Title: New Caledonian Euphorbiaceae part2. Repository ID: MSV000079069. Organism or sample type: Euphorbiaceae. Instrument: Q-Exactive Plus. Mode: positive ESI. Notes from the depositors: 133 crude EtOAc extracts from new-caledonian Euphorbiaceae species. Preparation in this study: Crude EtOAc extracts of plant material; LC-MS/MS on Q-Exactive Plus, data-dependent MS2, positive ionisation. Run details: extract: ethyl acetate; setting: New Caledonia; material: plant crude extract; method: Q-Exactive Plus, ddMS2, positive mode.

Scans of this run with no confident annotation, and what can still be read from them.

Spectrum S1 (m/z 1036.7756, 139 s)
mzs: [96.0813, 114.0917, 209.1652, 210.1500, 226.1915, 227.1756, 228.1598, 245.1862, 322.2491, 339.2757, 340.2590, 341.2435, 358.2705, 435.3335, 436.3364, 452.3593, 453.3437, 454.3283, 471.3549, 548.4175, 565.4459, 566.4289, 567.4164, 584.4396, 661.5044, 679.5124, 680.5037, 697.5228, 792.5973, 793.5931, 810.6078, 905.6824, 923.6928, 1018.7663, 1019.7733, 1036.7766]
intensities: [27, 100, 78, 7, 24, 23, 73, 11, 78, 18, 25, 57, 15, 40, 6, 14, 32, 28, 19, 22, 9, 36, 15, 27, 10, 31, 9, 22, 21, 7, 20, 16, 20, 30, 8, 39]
Fragments with one fitting formula: 114.0917 C6H12NO+, 96.0813 C6H10N+.

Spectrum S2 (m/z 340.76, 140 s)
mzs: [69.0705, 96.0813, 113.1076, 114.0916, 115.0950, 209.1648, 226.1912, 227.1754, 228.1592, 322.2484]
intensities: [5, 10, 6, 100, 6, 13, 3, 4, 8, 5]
Fragments with one fitting formula: 114.0916 C6H12NO+, 113.1076 C6H13N2+, 96.0813 C6H10N+, 69.0705 C5H9+.

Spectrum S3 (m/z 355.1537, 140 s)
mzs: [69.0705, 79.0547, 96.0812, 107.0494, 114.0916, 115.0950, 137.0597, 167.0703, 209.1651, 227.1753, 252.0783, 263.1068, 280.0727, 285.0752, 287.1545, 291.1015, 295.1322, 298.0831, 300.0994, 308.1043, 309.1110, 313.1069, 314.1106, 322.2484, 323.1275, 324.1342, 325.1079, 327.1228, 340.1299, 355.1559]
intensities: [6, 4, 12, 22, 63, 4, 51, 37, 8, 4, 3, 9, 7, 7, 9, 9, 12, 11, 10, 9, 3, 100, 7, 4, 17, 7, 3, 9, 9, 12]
Fragments with one fitting formula: 114.0916 C6H12NO+, 107.0494 C7H7O+, 96.0812 C6H10N+, 69.0705 C5H9+.

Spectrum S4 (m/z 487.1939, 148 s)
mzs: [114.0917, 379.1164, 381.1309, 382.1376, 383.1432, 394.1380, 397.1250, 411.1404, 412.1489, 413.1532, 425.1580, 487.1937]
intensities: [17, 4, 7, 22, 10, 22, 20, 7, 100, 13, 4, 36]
Fragments with one fitting formula: 114.0917 C6H12NO+.

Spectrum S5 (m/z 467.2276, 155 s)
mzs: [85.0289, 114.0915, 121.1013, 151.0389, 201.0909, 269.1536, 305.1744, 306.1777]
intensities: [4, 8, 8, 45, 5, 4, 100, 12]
Fragments with one fitting formula: 114.0915 C6H12NO+.

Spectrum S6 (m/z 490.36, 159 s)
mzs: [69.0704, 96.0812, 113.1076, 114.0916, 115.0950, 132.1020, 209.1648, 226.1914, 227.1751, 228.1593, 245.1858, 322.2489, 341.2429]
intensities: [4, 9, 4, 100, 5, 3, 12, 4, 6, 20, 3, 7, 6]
Fragments with one fitting formula: 114.0916 C6H12NO+, 96.0812 C6H10N+.

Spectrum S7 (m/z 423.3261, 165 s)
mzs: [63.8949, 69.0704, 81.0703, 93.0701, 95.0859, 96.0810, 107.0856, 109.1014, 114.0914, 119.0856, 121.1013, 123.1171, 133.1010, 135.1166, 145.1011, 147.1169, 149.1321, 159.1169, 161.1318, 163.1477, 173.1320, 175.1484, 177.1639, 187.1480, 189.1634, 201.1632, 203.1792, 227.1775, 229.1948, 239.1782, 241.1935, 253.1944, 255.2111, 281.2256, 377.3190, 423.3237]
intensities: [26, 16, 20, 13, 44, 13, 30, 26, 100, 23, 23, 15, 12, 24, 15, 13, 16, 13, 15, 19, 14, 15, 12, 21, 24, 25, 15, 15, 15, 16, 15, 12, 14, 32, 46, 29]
Fragments with one fitting formula: 159.1169 C12H15+, 149.1321 C11H17+, 147.1169 C11H15+, 145.1011 C11H13+, 135.1166 C10H15+, 133.1010 C10H13+, 123.1171 C9H15+, 119.0856 C9H11+, 114.0914 C6H12NO+, 109.1014 C8H13+, 107.0856 C8H11+, 96.0810 C6H10N+, 95.0859 C7H11+, 93.0701 C7H9+, 81.0703 C6H9+, 69.0704 C5H9+.

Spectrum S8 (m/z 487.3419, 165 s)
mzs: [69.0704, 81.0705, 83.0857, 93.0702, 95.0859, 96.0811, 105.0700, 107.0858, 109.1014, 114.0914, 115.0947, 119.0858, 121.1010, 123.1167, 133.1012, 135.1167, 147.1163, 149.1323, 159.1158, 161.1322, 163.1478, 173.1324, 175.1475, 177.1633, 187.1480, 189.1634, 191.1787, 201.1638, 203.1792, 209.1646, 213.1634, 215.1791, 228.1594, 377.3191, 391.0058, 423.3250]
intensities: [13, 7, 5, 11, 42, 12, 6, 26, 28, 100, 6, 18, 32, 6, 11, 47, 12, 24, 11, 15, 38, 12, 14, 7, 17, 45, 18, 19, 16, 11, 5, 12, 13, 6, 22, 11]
Fragments with one fitting formula: 173.1324 C13H17+, 163.1478 C12H19+, 161.1322 C12H17+, 149.1323 C11H17+, 135.1167 C10H15+, 133.1012 C10H13+, 123.1167 C9H15+, 119.0858 C9H11+, 114.0914 C6H12NO+, 109.1014 C8H13+, 107.0858 C8H11+, 105.0700 C8H9+, 96.0811 C6H10N+, 95.0859 C7H11+, 93.0702 C7H9+, 83.0857 C6H11+, 81.0705 C6H9+, 69.0704 C5H9+.

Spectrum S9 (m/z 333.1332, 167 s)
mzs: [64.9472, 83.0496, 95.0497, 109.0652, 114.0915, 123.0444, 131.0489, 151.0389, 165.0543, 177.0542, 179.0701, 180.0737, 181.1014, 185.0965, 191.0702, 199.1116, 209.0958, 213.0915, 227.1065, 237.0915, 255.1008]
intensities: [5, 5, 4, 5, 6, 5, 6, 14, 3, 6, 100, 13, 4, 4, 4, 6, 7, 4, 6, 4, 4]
Fragments with one fitting formula: 123.0444 C7H7O2+, 114.0915 C6H12NO+, 109.0652 C7H9O+.

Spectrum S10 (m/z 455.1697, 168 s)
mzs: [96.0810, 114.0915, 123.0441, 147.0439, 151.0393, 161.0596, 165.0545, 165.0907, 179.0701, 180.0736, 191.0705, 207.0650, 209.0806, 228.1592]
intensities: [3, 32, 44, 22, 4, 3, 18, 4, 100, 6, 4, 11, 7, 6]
Fragments with one fitting formula: 123.0441 C7H7O2+, 114.0915 C6H12NO+.

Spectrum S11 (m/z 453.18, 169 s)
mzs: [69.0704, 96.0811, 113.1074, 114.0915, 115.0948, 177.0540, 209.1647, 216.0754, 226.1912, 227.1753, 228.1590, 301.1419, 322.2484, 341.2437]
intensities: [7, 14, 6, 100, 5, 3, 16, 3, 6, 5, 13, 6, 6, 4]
Fragments with one fitting formula: 114.0915 C6H12NO+, 113.1074 C6H13N2+, 96.0811 C6H10N+, 69.0704 C5H9+.

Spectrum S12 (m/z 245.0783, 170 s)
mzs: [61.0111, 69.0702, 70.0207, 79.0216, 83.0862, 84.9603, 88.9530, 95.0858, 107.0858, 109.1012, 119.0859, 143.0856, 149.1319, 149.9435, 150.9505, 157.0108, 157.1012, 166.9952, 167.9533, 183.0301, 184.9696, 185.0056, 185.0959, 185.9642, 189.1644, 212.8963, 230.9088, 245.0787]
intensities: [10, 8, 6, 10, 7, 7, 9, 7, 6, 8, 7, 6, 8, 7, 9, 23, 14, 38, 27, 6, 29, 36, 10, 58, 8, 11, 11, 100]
Fragments with one fitting formula: 143.0856 C11H11+, 119.0859 C9H11+, 109.1012 C8H13+, 107.0858 C8H11+, 95.0858 C7H11+, 83.0862 C6H11+, 69.0702 C5H9+.

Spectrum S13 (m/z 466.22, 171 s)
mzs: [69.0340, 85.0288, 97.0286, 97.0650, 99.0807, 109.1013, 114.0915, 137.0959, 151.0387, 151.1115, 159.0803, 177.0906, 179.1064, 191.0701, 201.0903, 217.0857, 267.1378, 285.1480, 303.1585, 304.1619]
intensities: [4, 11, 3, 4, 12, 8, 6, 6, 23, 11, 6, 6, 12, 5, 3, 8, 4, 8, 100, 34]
Fragments with one fitting formula: 137.0959 C9H13O+, 114.0915 C6H12NO+, 109.1013 C8H13+, 99.0807 C6H11O+, 85.0288 C4H5O2+.

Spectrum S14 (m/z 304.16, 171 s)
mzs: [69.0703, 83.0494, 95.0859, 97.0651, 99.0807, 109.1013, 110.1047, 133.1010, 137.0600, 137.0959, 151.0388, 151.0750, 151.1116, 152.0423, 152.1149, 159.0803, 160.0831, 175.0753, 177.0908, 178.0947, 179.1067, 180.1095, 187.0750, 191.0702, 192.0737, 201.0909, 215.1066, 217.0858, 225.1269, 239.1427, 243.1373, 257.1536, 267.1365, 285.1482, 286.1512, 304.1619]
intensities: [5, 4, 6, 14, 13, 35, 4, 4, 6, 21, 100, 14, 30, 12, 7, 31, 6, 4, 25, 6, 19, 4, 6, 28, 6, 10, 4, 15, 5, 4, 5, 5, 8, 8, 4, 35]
Fragments with one fitting formula: 99.0807 C6H11O+, 97.0651 C6H9O+, 95.0859 C7H11+.

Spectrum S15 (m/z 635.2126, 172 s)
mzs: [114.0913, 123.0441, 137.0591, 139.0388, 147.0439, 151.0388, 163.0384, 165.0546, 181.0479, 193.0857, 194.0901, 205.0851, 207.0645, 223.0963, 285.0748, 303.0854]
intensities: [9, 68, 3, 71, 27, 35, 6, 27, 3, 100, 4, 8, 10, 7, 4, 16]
Fragments with one fitting formula: 139.0388 C7H7O3+, 123.0441 C7H7O2+, 114.0913 C6H12NO+.
